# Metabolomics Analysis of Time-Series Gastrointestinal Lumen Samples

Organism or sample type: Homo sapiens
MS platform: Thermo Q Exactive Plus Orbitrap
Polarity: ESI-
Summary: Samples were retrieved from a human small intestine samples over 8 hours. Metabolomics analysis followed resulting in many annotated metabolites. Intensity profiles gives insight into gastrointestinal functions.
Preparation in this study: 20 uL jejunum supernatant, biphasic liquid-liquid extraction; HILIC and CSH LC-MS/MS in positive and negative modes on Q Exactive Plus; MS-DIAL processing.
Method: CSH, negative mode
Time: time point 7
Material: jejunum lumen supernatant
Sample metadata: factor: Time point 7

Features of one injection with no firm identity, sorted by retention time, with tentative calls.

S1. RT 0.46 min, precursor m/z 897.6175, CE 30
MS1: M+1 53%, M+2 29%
{448.304 <1.00>[C26H42NO5-]  74.023 <0.08>}
-> Best ion formula, uncertain: C52H85N2O10-. Confidence 0.76.

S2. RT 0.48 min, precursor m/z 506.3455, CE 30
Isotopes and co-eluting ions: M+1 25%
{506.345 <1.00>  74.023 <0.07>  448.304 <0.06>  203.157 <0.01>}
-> Best ion formula, uncertain: C29H48NO6-. A better scan would help confirm this.

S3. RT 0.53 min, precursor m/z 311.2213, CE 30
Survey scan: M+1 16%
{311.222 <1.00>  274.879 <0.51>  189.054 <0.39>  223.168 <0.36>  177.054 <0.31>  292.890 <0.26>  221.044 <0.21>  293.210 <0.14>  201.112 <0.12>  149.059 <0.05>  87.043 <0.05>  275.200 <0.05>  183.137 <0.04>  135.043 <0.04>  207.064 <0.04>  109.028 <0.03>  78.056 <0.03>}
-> Composition C18H31O4-; not identified further. Much of the strong signal is not assigned to this ion.

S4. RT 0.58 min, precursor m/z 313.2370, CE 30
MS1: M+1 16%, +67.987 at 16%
{313.237 <1.00>[precursor]  183.137 <0.26>[C11H19O2- (loss of C7H14O2)]  129.090 <0.15>  295.226 <0.12>[C18H31O3- (loss of H2O)]  201.112 <0.11>[C10H17O4- (loss of C8H16)]  274.879 <0.07>  276.877 <0.04>  277.216 <0.03>[C18H29O2- (loss of 2 H2O)]  292.891 <0.03>  99.080 <0.02>[C6H11O-]  294.887 <0.02>  106.847 <0.02>  109.008 <0.02>}
-> Tentatively the lipid FA 18:1;O2 (C18H34O4, [M-H]-). Confidence 0.67.

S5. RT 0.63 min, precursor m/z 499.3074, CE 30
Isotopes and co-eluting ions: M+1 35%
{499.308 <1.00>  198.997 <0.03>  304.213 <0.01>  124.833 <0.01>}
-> Best ion formula, uncertain: C27H47O6S-. This ion alone may not settle the call.

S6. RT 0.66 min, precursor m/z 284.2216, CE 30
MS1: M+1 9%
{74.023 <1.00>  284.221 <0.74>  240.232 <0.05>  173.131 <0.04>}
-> Best ion formula, uncertain: C16H30NO3-. Much of the strong signal is not assigned to this ion.

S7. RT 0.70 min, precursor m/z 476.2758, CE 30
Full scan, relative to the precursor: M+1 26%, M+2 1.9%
{476.276 <1.00>[precursor]  78.957 <0.42>  171.005 <0.25>[C3H8O6P-]  152.994 <0.24>[C3H6O5P-]  402.240 <0.06>[C20H37NO5P- (loss of C3H6O2)]  96.968 <0.03>  119.066 <0.01>}
-> Composition C23H43NO7P-; not identified further. Confidence 0.97.

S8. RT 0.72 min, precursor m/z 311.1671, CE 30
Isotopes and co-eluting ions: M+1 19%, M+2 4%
{311.167 <1.00>[precursor]  183.010 <0.02>[C8H7O3S- (loss of C9H20)]  184.018 <0.02>[C8H8O3S-•]}
-> Ion C17H27O3S-, likely [M-H]- of C17H28O3S; structure open. Confidence 1.00.
Structure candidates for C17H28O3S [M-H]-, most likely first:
- 4-undecan-2-ylbenzenesulfonic acid, CCCCCCCCCC(C)c1ccc(S(=O)(=O)O)cc1, p=0.19
- other, p=0.81

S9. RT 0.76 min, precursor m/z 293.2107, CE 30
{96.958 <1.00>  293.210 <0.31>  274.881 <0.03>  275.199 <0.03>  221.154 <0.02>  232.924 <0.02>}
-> Best ion formula, uncertain: C16H30NaO3-. This ion alone may not settle the call. The spectrum may be mixed.

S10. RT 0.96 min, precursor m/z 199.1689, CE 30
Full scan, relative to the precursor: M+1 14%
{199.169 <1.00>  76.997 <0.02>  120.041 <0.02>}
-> Composition C12H23O2-; not identified further. Possibly formed in the source.

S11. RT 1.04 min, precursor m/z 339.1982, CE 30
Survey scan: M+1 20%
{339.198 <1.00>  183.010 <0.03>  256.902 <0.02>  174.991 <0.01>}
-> Best ion formula, uncertain: C19H31O3S-. A better scan would help confirm this.

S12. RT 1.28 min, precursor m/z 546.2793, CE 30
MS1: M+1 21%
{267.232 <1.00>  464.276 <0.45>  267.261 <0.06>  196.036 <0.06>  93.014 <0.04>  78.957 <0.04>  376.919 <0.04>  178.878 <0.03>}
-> Tentative formulas, best first: C28H40N3O8- (66% of fragment height). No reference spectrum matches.

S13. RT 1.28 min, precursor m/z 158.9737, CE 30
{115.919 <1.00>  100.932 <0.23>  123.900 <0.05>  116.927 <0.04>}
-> Reads as inorganic or metal-containing ion. Confidence 0.80.

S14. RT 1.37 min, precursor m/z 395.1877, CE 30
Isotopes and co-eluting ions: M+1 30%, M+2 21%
{299.200 <1.00>[C20H27O2- (loss of CH4O3S)]  199.130 <0.04>  299.239 <0.03>}
-> Best ion formula, uncertain: C21H31O5S-. Confidence 0.82.

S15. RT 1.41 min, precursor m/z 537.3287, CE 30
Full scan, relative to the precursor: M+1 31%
{255.232 <1.00>[C16H31O2-]  480.307 <0.61>[C23H47NO7P- (loss of C2H3NO)]  224.068 <0.08>[C7H15NO5P-]  185.064 <0.06>}
-> Ion C25H50N2O8P-, likely [M-H]- of C25H51N2O8P; structure open. Class: Glycerophospholipids. Confidence 0.84.
Structure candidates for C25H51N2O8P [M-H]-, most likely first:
- CCCCCCCCCCCCCCCC(=O)OCC(COP(=O)(O)OCCN(C)C)OC(=O)NC (in silico), p=0.15
- other, p=0.85
